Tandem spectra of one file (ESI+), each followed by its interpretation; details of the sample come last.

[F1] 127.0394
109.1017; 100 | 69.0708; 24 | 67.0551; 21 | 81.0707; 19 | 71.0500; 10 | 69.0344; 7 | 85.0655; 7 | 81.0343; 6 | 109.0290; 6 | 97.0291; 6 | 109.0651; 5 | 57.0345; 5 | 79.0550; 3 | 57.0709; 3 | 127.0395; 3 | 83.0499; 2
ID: Ion formula probably C6H7O3+. Some main peaks are unassigned, so the spectrum may be mixed. It comes off at 0.2 min.

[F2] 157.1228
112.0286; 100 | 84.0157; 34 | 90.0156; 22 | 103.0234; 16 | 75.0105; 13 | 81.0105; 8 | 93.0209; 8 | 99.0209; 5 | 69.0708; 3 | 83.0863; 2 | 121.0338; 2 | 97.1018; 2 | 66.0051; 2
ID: Likely formula C9H16O2 ([M+H]+, ion C9H17O2+). Some main peaks are unassigned, so the spectrum may be mixed. It comes off at 0.2 min.

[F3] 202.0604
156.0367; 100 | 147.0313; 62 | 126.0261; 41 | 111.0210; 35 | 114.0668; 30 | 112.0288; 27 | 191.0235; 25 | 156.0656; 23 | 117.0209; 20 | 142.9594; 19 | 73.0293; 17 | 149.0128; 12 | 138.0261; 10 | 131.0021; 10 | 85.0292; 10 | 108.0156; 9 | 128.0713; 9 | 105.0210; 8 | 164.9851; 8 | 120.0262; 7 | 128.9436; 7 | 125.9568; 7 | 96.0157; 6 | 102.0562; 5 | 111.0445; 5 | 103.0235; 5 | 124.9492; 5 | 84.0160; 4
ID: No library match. No formula scored well. Low-mass fragments fit 128.0713 C6H10NO2+, 114.0668 C4H8N3O+, 111.0445 C6H7O2+, 85.0292 C4H5O2+, 73.0293 C3H5O2+. It comes off at 0.2 min.

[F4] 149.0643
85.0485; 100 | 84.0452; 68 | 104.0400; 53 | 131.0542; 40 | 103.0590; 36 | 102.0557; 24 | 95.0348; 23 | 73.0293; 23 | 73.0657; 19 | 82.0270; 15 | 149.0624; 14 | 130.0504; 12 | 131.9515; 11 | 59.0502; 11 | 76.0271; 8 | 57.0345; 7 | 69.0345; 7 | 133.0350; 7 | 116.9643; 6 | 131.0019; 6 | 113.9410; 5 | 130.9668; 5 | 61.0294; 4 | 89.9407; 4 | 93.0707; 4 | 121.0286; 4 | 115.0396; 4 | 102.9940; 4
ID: Composition C5H10NO4+; not identified further. The selected precursor is its M+1 isotope peak. It comes off at 0.2 min.

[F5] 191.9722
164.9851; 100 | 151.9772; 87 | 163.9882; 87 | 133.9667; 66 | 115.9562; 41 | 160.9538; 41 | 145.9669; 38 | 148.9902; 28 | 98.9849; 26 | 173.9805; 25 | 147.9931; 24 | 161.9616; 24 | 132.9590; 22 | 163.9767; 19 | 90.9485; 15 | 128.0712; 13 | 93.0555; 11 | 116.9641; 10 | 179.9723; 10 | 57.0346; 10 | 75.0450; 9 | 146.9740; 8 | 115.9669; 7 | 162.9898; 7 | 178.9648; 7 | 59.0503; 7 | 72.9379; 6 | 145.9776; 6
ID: Likely inorganic or metal-containing ion. It comes off at 0.2 min.

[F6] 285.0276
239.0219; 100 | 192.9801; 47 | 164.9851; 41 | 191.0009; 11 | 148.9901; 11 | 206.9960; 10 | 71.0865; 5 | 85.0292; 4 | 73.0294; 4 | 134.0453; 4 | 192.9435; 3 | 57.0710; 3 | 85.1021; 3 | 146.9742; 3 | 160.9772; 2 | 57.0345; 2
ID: Reads as iron adduct ion (FeC7H17O8+). It comes off at 0.2 min.

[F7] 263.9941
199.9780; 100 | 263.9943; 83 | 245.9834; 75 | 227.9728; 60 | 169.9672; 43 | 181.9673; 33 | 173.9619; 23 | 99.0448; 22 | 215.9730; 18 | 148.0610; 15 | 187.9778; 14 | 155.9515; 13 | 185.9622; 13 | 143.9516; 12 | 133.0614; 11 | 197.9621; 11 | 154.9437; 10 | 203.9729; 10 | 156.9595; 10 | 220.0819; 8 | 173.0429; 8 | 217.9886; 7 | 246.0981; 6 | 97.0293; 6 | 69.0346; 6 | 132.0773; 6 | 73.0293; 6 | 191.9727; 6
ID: Likely inorganic or metal-containing ion. It comes off at 0.2 min.

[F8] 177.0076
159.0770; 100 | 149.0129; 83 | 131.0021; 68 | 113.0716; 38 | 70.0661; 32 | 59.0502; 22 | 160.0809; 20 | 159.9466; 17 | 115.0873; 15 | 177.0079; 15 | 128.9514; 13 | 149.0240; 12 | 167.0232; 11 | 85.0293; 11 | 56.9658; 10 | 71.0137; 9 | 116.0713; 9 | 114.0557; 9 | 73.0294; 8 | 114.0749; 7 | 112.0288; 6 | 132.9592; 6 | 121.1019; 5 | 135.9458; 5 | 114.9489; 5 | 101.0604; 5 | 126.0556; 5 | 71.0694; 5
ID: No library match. No formula scored well. Neutral losses: CO to 149.0129, CH2O2 to 131.0021. Low-mass fragments fit 85.0293 C4H5O2+, 73.0294 C3H5O2+, 71.0137 C3H3O2+. It comes off at 0.2 min.

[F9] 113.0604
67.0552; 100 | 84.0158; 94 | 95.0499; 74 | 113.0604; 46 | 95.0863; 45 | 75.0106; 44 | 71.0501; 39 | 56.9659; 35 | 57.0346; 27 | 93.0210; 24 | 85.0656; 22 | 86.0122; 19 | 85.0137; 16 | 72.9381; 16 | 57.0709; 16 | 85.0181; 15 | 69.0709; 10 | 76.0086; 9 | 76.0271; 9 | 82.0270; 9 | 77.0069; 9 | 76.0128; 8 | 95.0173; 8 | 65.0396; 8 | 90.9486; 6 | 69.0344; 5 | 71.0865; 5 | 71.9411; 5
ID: Likely formula C6H8O2 ([M+H]+, ion C6H9O2+). It comes off at 0.2 min.

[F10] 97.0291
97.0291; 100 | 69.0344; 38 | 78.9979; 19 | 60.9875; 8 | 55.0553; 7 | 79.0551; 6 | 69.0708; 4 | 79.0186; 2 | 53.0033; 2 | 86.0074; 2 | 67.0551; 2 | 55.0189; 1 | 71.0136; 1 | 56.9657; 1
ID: Composition C5H5O2+; not identified further. Possibly formed in the source. It comes off at 0.2 min.

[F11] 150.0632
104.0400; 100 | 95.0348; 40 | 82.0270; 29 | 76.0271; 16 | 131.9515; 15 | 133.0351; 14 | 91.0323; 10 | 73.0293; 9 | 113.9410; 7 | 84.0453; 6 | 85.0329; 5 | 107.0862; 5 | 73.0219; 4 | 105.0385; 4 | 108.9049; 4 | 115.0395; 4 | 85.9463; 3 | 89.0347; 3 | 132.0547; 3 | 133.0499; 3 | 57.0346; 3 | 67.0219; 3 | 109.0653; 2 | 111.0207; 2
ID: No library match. No formula scored well. Low-mass fragments fit 84.0453 C4H6NO+, 73.0293 C3H5O2+. It comes off at 0.2 min.

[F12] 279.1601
149.0238; 100 C8H5O3+ (loss of C8H18O) | 186.9478; 27 | 262.0931; 14 | 57.0709; 14 C4H9+ | 244.0824; 13 | 226.0718; 12 | 180.0662; 11 | 234.0198; 6 | 81.0344; 6 C5H5O+ (loss of C11H18O3) | 98.9849; 6 | 97.0291; 5 C5H5O2+ (loss of C11H18O2) | 216.0872; 5 | 85.0292; 5 C4H5O2+ (loss of C12H18O2) | 243.0180; 4 | 130.0505; 3 | 208.0612; 3 | 241.0225; 3 | 210.9913; 2 | 206.9954; 2 | 164.9851; 2
ID: Likely formula C16H22O4 ([M+H]+, ion C16H23O4+). Class: Benzene and substituted derivatives. It comes off at 0.2 min.
Ranked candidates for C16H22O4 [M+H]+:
  Dibutyl phthalate, CCCCOC(=O)c1ccccc1C(=O)OCCCC, p=30%
  Diisobutyl phthalate, CC(C)COC(=O)c1ccccc1C(=O)OCC(C)C, p=7%
  none of these, p=63%

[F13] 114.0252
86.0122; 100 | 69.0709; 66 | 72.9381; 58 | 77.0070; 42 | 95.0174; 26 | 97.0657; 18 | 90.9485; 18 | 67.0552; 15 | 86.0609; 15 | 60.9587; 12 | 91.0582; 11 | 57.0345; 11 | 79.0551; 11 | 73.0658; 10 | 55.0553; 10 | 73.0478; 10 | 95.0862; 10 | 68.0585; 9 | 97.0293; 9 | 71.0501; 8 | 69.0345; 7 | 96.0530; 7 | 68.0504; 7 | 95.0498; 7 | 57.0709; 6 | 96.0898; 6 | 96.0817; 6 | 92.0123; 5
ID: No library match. No formula scored well. Low-mass fragments fit 79.0551 C6H7+, 68.0504 C4H6N+, 67.0552 C5H7+. It comes off at 0.2 min.

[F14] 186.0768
93.0554; 100 C3H9O3+ (loss of C5H3NO) | 75.0449; 64 C3H7O2+ (loss of C5H5NO2) | 57.0345; 63 C3H5O+ (loss of C5H7NO3) | 138.0555; 24 C7H8NO2+ (loss of CH4O2) | 141.0313; 21 | 94.0587; 16 | 144.0661; 12 C6H10NO3+ (loss of C2H2O) | 76.0483; 11 | 58.0379; 10 | 132.0260; 10 | 126.0555; 8 C6H8NO2+ (loss of C2H4O2) | 186.0764; 6 C8H12NO4+ precursor | 112.0288; 6 | 111.0208; 5 | 168.0662; 4 C8H10NO3+ (loss of H2O) | 120.0147; 4 | 98.0608; 3 | 96.0452; 3 | 164.9852; 3 | 111.0095; 3 | 97.0290; 2 | 107.0863; 2
ID: Ion formula probably C8H12NO4+. It comes off at 0.2 min.

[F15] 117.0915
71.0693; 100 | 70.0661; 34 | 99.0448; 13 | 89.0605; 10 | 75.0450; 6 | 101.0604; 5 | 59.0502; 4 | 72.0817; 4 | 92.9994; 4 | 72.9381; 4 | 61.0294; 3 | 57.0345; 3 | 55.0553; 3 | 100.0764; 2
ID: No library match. No formula scored well. Neutral losses: C2H4 to 89.0605. Low-mass fragments fit 89.0605 C4H9O2+, 75.0450 C3H7O2+, 70.0661 C4H8N+. It comes off at 0.2 min.

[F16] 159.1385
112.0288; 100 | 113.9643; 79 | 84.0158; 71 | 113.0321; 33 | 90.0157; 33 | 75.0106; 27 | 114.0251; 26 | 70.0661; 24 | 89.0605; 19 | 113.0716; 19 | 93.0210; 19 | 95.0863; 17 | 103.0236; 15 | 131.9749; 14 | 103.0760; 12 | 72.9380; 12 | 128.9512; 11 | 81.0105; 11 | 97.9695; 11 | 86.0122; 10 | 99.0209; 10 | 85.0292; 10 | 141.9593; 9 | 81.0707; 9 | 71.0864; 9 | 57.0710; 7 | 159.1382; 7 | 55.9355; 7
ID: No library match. No formula scored well. Neutral losses: C4H8 to 103.0760. Low-mass fragments fit 103.0760 C5H11O2+, 89.0605 C4H9O2+, 71.0864 C5H11+. It comes off at 0.2 min.

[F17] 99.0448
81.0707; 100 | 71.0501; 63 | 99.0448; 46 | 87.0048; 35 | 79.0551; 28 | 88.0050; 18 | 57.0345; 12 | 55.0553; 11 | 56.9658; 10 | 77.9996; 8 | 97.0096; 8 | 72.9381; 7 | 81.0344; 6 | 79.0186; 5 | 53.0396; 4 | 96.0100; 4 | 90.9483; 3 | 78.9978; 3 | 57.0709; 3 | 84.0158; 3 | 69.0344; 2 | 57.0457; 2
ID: Ion formula probably C5H7O2+. It comes off at 0.2 min.

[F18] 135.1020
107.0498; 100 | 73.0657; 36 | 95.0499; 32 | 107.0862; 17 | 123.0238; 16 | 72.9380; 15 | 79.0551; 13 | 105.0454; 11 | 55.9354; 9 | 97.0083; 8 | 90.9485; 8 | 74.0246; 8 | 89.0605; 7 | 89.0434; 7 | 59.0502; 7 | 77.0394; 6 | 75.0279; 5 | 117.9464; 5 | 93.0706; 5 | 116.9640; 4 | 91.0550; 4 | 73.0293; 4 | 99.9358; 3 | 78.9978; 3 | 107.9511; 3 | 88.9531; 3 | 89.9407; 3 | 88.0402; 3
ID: Likely formula C6H14O3 ([M+H]+, ion C6H15O3+). Some main peaks are unassigned, so the spectrum may be mixed. It comes off at 0.2 min.

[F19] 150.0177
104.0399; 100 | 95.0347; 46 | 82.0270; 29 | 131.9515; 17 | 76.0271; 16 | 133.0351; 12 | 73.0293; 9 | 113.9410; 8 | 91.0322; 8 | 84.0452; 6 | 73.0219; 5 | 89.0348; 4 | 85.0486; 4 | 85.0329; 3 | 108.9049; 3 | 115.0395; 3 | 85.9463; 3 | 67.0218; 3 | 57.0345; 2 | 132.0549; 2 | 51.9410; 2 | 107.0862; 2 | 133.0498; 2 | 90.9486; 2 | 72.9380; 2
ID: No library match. No formula scored well. Low-mass fragments fit 73.0293 C3H5O2+. It comes off at 0.2 min.

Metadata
Source given for the study: C57BL/6
MS platform: Q-Exactive
Study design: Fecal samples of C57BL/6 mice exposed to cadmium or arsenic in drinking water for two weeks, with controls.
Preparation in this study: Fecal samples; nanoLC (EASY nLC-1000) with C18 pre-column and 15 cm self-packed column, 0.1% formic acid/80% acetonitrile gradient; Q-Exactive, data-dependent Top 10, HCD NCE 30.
Method: nanoLC Q-Exactive positive DDA
Dataset: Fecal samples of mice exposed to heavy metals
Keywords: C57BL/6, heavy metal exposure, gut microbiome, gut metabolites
